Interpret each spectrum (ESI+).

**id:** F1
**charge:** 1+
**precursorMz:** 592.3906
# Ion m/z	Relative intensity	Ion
592.392	9.0	precursor
547.333	14.0	C24H51O13+ (C2H7N lost)
415.254	3.1
283.176	2.9
221.138	5.5	C10H21O5+
177.112	29.6	C8H17O4+
175.097	2.6
133.086	89.9
131.070	5.9	C6H11O3+
117.091	2.1
107.070	2.5
89.060	100.0	C4H9O2+
87.044	10.8	C4H7O2+
$$$$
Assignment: [M+NH4]+ of C26H54O13; a weak lead is OCCOCCOCCOCCOCCOCCCCOCCOCCOCCOCCOCCOCCO or something close to it. Class: Organooxygen compounds. tR 268 s.
Ranked candidates for C26H54O13 [M+NH4]+: CCOCCOCCOCCOCCOCCOCCOCCOCCOCCOCCOCCOCCO: 30% | OCCOCCOCCOCCOCCOCCCCOCCOCCOCCOCCOCCOCCO: 5% | something else: 65%

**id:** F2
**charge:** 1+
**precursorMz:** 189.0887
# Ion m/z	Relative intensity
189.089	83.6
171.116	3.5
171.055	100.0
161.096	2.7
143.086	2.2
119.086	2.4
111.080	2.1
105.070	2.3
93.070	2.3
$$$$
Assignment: Ion formula C10H14NaO2+; adduct and structure open. This ion alone may not settle the call. Much of the strong signal is not assigned to this ion. tR 272 s.

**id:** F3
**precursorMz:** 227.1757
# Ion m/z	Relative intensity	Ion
227.176	17.4	precursor
213.178	72.4
210.149	18.5	C12H20NO2+ (NH3 lost)
209.166	15.2	C12H21N2O+ (H2O lost)
209.118	9.0
199.180	28.9	C11H23N2O+ (CO lost)
191.107	7.2
182.154	33.3	C11H20NO+ (CH3NO lost)
172.157	9.1
167.107	9.3	C10H15O2+ (C2H8N2 lost)
167.070	9.4
163.112	6.3	C11H15O+ (CH8N2O lost)
163.075	7.6
155.112	8.8
151.075	10.1
149.096	13.6	C10H13O+ (C2H10N2O lost)
141.115	51.4
135.080	9.1	C9H11O+ (C3H12N2O lost)
128.071	9.2	C6H10NO2+ (C6H13N lost)
125.060	6.9	C7H9O2+ (C5H14N2 lost)
123.080	15.8
121.101	8.8
117.139	10.7	C6H17N2+ (C6H6O2 lost)
114.091	6.3	C6H12NO+ (C6H11NO lost)
111.044	17.6	C6H7O2+ (C6H16N2 lost)
110.060	16.2	C6H8NO+ (C6H15NO lost)
109.065	11.5	C7H9O+ (C5H14N2O lost)
107.086	12.3	C8H11+ (C4H12N2O2 lost)
100.112	100.0	C6H14N+ (C6H9NO2 lost)
100.094	16.0
99.044	7.4	C5H7O2+ (C7H16N2 lost)
97.065	7.1	C6H9O+ (C6H14N2O lost)
95.049	7.1	C6H7O+ (C6H16N2O lost)
83.086	15.5	C6H11+ (C6H12N2O2 lost)
83.049	11.0	C5H7O+ (C7H16N2O lost)
82.065	14.6	C5H8N+ (C7H15NO2 lost)
$$$$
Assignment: Tentatively 1,8-diazacyclotetradecane-2,7-dione, O=C1CCCCC(=O)NCCCCCCN1 (C12H22N2O2, [M+H]+). tR 282 s.
Ranked candidates for C12H22N2O2 [M+H]+: 1,8-diazacyclotetradecane-2,7-dione, O=C1CCCCC(=O)NCCCCCCN1: 53% | something else: 47%

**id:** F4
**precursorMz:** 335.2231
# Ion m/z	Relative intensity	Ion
317.179	3.1
317.142	6.7
317.108	4.2
299.164	3.4
289.145	4.4
289.113	3.2
283.175	3.1
271.134	5.0
229.121	3.9
221.138	5.5
215.107	3.3
201.127	3.2
199.126	4.7
177.112	21.5
173.096	3.2
171.117	3.8
159.117	3.2
157.101	3.8
155.099	7.4
149.096	3.4
146.094	5.3
135.081	3.6
133.086	58.5
125.096	3.1
124.081	8.7
123.081	4.2
119.086	3.2
109.065	5.1	C7H9O+
107.086	3.5
102.068	16.1
99.044	5.1	C5H7O2+
95.049	4.4	C6H7O+
93.070	3.8
89.060	100.0
87.044	8.0	C4H7O2+
80.055	16.3
$$$$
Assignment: Ion C20H31O4+, likely [M+H]+ of C20H30O4; structure open. tR 286 s.

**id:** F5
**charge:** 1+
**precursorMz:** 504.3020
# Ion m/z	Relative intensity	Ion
504.295	2.1
487.275	3.5
177.112	7.8	C8H17O4+
161.081	10.8	C7H13O4+
133.086	27.3
117.055	100.0	C5H9O3+
95.049	2.0
89.060	41.3	C4H9O2+
87.044	4.8	C4H7O2+
$$$$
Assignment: Likely COC(=O)COCCOCCOCCOCCOCCOCCOCCOCCOCCO (C21H42O12, [M+NH4]+). Class: Carboxylic acids and derivatives. tR 288 s.
Ranked candidates for C21H42O12 [M+NH4]+: COC(=O)COCCOCCOCCOCCOCCOCCOCCOCCOCCO: 78% | something else: 22%

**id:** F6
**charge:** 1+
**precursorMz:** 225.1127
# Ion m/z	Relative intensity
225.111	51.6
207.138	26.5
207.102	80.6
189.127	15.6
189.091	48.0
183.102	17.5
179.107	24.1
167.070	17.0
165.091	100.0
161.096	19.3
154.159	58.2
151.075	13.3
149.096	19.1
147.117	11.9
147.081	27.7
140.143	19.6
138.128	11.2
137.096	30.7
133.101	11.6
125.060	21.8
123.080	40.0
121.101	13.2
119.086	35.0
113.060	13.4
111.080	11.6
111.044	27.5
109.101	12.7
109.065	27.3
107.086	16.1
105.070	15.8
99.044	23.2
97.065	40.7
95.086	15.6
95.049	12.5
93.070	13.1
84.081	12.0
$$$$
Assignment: Losses from the precursor: H2O to 207.102, 2 H2O to 189.091, CH2O2 to 179.107, C2H4O2 to 165.091. Small ions: 167.070 C9H11O3+, 165.091 C10H13O2+, 151.075 C9H11O2+, 149.096 C10H13O+, 147.117 C11H15+, 137.096 C9H13O+, 125.060 C7H9O2+, 119.086 C9H11+, 113.060 C6H9O2+, 111.080 C7H11O+, 111.044 C6H7O2+, 109.101 C8H13+, 109.065 C7H9O+, 107.086 C8H11+, 105.070 C8H9+, 99.044 C5H7O2+, 97.065 C6H9O+, 95.086 C7H11+, 95.049 C6H7O+, 93.070 C7H9+, 84.081 C5H10N+. No formula scored well. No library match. tR 290 s.

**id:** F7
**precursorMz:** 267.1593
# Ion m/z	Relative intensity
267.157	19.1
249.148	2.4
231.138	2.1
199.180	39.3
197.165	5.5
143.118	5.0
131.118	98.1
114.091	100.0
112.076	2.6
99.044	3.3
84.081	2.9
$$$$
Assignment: Ion formula C15H23O4+; adduct and structure open. This scan alone may not settle the call. Much of the strong signal is not assigned to this ion. tR 293 s.

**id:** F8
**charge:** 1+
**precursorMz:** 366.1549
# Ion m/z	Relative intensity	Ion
366.156	100.0	precursor
348.184	2.4
348.146	12.9
338.160	12.1	C17H24NO6+ (CO lost)
331.154	2.6
330.136	2.5
320.149	24.1	C17H22NO5+ (CH2O2 lost)
302.140	5.5
292.154	6.3	C16H22NO4+ (C2H2O3 lost)
274.144	4.5	C16H20NO3+ (C2H4O4 lost)
256.133	3.2	C16H18NO2+ (C2H6O5 lost)
246.149	2.9	C15H20NO2+ (C3H4O5 lost)
246.113	5.4	C14H16NO3+ (C4H8O4 lost)
226.071	2.6	C10H12NO5+ (C8H12O2 lost)
218.118	2.8	C13H16NO2+ (C5H8O5 lost)
203.107	2.4	C13H15O2+ (C5H9NO5 lost)
201.091	2.8	C13H13O2+ (C5H11NO5 lost)
191.107	8.7	C12H15O2+ (C6H9NO5 lost)
175.112	2.5	C12H15O+ (C6H9NO6 lost)
173.096	5.6	C12H13O+ (C6H11NO6 lost)
168.065	6.6	C8H10NO3+ (C10H14O4 lost)
159.117	2.4	C12H15+
157.101	3.3	C12H13+
145.101	5.3	C11H13+
133.101	2.5
131.086	4.5	C10H11+
128.034	11.7	C5H6NO3+
119.085	3.1	C9H11+
107.086	2.4	C8H11+
105.070	2.3	C8H9+
102.055	2.5	C4H8NO2+
100.039	3.1	C4H6NO2+
95.086	4.6	C7H11+
93.070	3.0	C7H9+
84.045	3.5	C4H6NO+
82.029	7.9	C4H4NO+
$$$$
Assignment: Ion C18H24NO7+, likely [M+H]+ of C18H23NO7; structure open. tR 295 s.

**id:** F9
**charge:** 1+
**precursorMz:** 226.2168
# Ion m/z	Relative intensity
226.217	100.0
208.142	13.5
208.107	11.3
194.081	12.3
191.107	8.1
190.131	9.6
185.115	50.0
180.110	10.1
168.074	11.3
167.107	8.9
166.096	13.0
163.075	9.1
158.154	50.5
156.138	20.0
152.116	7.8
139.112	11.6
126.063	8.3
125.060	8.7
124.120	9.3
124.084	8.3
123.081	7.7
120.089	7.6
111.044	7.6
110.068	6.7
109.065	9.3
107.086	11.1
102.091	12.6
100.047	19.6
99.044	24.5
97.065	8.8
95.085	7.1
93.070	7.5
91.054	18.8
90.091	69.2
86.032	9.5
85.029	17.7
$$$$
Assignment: Best ion formula, uncertain: C14H28NO+. tR 297 s.

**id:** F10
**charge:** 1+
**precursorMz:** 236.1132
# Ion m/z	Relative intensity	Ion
218.117	2.4
190.085	2.2
174.953	3.1
159.065	100.0	C7H11O4+ (C2H7NO2 lost)
117.055	4.1	C5H9O3+ (C4H9NO3 lost)
102.063	11.8
101.060	14.6	C5H9O2+ (C4H9NO4 lost)
$$$$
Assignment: Likely triacetin, CC(=O)OCC(COC(C)=O)OC(C)=O (C9H14O6, [M+NH4]+). tR 302 s.
Ranked candidates for C9H14O6 [M+NH4]+: triacetin, CC(=O)OCC(COC(C)=O)OC(C)=O: 73% | 1,1-diacetyloxypropan-2-yl acetate, CC(=O)OC(C)C(OC(C)=O)OC(C)=O: 6% | something else: 21%

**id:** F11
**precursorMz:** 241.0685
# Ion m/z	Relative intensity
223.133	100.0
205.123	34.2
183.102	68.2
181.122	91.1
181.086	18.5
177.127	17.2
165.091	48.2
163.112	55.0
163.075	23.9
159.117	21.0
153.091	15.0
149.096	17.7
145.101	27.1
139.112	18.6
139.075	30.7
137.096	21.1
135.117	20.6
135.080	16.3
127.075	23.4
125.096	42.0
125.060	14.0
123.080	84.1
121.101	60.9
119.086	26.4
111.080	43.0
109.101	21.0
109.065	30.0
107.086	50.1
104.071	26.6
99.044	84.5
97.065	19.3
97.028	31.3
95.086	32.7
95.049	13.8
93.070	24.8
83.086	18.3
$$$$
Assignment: Ion formula C9H14NaO6+; adduct and structure open. This scan alone may not settle the call. tR 303 s.

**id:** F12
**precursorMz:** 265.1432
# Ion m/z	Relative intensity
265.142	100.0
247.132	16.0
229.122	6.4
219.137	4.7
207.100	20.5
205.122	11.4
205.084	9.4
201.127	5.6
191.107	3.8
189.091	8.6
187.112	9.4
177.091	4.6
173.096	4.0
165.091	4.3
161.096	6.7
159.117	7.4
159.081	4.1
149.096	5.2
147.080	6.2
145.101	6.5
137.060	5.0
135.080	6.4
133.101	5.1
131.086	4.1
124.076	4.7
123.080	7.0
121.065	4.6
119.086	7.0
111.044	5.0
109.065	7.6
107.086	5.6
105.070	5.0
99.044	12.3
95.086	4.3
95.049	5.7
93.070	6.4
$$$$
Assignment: Losses from the precursor: H2O to 247.132, 2 H2O to 229.122, C2H4O2 to 205.122, C6H10O4 to 119.086. Small ions: 165.091 C10H13O2+, 159.117 C12H15+, 149.096 C10H13O+, 145.101 C11H13+, 137.060 C8H9O2+, 135.080 C9H11O+, 131.086 C10H11+, 121.065 C8H9O+, 119.086 C9H11+, 111.044 C6H7O2+, 109.065 C7H9O+, 107.086 C8H11+, 105.070 C8H9+, 99.044 C5H7O2+, 95.086 C7H11+, 95.049 C6H7O+, 93.070 C7H9+. No formula scored well. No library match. tR 313 s.

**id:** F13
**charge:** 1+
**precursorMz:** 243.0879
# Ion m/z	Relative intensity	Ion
243.088	100.0	precursor
225.148	1.2
218.092	1.0
216.077	15.5	C11H10N3O2+ (HCN lost)
207.138	1.1
207.102	0.9
200.082	3.9	C11H10N3O+ (HNCO lost)
198.066	2.6	C11H8N3O+ (CH3NO lost)
197.117	0.9
190.097	0.8
183.102	0.9
179.107	2.1
175.075	0.7
174.103	0.8
172.087	17.3	C10H10N3+ (C2HNO2 lost)
169.086	0.7
165.091	1.4
155.107	0.9
151.112	0.7
151.075	0.7
147.117	0.8
147.080	2.1	C10H11O+ (C2N4O lost)
139.075	1.8
137.096	1.1
133.101	1.1
123.080	1.7
121.101	1.1
119.086	2.0	C9H11+ (C3N4O2 lost)
109.101	0.8
109.065	1.2
107.085	0.7
105.070	0.9	C8H9+ (C4H2N4O2 lost)
99.044	1.1	C5H7O2+ (C7H4N4 lost)
97.065	1.2
95.085	1.2
93.070	0.8
$$$$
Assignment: [M+H]+ of C12H10N4O2; probably lumichrome, Cc1cc2nc3[nH]c(=O)[nH]c(=O)c3nc2cc1C or a near isomer. tR 319 s.

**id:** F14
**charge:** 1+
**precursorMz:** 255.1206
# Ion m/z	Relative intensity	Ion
255.120	100.0	precursor
238.116	9.6
237.149	9.0
237.112	8.7
220.105	23.7
219.138	8.2
219.102	6.5
202.094	17.1
195.102	11.6	C11H15O3+ (H5NaO2 lost)
191.106	8.0
179.107	8.9	C11H15O2+ (H5NaO3 lost)
177.091	15.0	C11H13O2+ (H7NaO3 lost)
163.075	7.8	C10H11O2+ (CH9NaO3 lost)
161.096	7.0	C11H13O+ (H7NaO4 lost)
159.117	8.1
153.091	12.8	C9H13O2+ (C2H7NaO3 lost)
149.096	10.9	C10H13O+ (CH7NaO4 lost)
139.075	9.4	C8H11O2+ (C3H9NaO3 lost)
137.096	8.4	C9H13O+ (C2H7NaO4 lost)
135.080	11.5	C9H11O+ (C2H9NaO4 lost)
133.101	8.0
131.086	6.5	C10H11+ (CH9NaO5 lost)
125.060	10.8	C7H9O2+ (C4H11NaO3 lost)
123.080	12.7
121.101	9.1
121.065	7.8	C8H9O+ (C3H11NaO4 lost)
119.086	7.5	C9H11+ (C2H9NaO5 lost)
111.080	7.5	C7H11O+ (C4H9NaO4 lost)
109.065	24.9	C7H9O+ (C4H11NaO4 lost)
107.086	10.6	C8H11+ (C3H9NaO5 lost)
99.044	18.0	C5H7O2+ (C6H13NaO3 lost)
97.065	8.6	C6H9O+ (C5H11NaO4 lost)
95.086	7.7	C7H11+ (C4H9NaO5 lost)
95.049	9.6	C6H7O+ (C5H13NaO4 lost)
93.070	7.8	C7H9+ (C4H11NaO5 lost)
81.070	6.5	C6H9+ (C5H11NaO5 lost)
$$$$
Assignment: Best ion formula, uncertain: C11H20NaO5+. This ion alone may not settle the call. tR 339 s.

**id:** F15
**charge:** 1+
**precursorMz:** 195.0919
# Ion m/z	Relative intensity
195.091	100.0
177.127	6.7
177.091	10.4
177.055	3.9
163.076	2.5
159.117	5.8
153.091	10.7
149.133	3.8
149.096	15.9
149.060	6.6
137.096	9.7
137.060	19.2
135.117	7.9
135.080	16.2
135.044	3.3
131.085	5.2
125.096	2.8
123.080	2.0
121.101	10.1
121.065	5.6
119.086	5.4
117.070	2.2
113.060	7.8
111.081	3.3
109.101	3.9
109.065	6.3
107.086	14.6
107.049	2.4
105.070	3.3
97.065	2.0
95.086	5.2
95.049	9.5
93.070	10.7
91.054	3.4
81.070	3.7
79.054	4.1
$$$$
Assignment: Ion formula C13H11N2+; adduct and structure open. tR 340 s.

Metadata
Source given for the study: environmental samples
MS platform: Q Exactive
Preparation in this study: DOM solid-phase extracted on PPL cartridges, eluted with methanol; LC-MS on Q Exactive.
Sample: setting: water depth 2 m; material: seawater dissolved organic matter (PPL extract); extract: PPL solid-phase extraction, methanol
Project: DOM - Patagonia Fjord
Accession: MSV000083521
